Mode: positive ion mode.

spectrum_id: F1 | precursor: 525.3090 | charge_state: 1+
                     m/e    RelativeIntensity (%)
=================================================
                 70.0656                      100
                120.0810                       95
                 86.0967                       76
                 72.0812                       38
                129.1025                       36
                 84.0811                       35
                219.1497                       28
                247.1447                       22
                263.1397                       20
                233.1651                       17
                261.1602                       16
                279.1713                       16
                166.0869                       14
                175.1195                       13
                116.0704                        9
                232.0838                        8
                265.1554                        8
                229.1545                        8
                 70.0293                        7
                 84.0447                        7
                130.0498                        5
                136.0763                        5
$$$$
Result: By mass alone: 166.0869 C9H12NO2+, 129.1025 C6H13N2O+, 120.0810 C8H10N+, 116.0704 C5H10NO2+, 86.0967 C5H12N+, 84.0811 C5H10N+, 84.0447 C4H6NO+, 72.0812 C4H10N+, 70.0656 C4H8N+, 70.0293 C3H4NO+. Formula: undetermined. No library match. Retention time: 3.9 min.

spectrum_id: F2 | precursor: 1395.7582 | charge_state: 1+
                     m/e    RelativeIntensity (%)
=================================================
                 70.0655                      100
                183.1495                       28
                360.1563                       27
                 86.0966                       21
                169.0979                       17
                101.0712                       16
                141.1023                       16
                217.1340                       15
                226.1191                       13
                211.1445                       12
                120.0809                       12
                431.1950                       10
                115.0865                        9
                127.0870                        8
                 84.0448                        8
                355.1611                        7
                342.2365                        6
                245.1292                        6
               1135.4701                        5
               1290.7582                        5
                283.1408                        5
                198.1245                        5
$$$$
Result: By mass alone: 169.0979 C8H13N2O2+, 141.1023 C7H13N2O+, 127.0870 C6H11N2O+, 120.0809 C8H10N+, 115.0865 C5H11N2O+, 101.0712 C4H9N2O+, 86.0966 C5H12N+, 84.0448 C4H6NO+, 70.0655 C4H8N+. Formula: undetermined. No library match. Retention time: 3.9 min.

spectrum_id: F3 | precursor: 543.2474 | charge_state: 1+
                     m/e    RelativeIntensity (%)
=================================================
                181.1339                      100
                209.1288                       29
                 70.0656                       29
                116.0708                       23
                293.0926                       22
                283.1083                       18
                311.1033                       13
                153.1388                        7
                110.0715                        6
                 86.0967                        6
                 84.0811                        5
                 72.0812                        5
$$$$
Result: By mass alone: 153.1388 C9H17N2+, 116.0708 C5H10NO2+, 110.0715 C5H8N3+, 86.0967 C5H12N+, 70.0656 C4H8N+. Formula: undetermined. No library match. Retention time: 3.9 min.

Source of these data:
Source given for the study: Bacteria
Mass spectrometer: Q Exactive
Strain: JB182
Dataset: Cheese culture extracts 20190516
Tags: cheese, bacteria, siderophore
MassIVE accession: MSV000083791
